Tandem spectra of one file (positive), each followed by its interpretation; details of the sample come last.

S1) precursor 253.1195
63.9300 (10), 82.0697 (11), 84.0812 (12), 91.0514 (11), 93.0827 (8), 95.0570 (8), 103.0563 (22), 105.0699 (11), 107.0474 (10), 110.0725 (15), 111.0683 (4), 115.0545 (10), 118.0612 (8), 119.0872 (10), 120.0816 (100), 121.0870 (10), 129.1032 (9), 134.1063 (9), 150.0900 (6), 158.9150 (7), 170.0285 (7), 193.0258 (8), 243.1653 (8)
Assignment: Tentative formulas, best first: C12H17N2O4+ (38% of fragment height). Fragments with one fitting formula: 120.0816 C8H10N+, 115.0545 C9H7+, 105.0699 C8H9+, 84.0812 C5H10N+. Often a marker: 120.0816 (phenylalanine immonium); isomers are possible. tR 1.8 min.

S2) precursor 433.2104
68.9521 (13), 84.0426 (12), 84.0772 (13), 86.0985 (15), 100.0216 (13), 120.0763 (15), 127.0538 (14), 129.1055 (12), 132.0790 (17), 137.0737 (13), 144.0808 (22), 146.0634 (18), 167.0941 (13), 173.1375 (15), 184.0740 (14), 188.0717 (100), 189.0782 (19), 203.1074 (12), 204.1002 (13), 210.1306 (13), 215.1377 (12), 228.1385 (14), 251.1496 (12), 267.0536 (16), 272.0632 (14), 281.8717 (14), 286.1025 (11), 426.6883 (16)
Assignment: Fragments with one fitting formula: 144.0808 C10H10N+, 127.0538 C10H7+. tR 2.5 min.

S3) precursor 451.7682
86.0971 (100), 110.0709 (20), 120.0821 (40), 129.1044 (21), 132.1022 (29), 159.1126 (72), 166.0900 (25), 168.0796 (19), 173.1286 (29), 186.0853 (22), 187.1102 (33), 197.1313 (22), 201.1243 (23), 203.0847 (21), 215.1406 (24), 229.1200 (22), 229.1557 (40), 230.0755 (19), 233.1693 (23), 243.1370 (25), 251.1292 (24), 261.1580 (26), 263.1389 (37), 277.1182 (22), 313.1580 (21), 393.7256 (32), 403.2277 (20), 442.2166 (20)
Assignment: Fragments with one fitting formula: 132.1022 C6H14NO2+, 86.0971 C5H12N+. Often a marker: 86.0971 (leucine or isoleucine immonium); isomers are possible. tR 3.8 min.

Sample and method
Study organism: Pseudomonas aeruginosa group
Mass spectrometer: maXis
This injection: health: cystic fibrosis; material: sputum (uncultured)
Project: WinCF pH Experiments
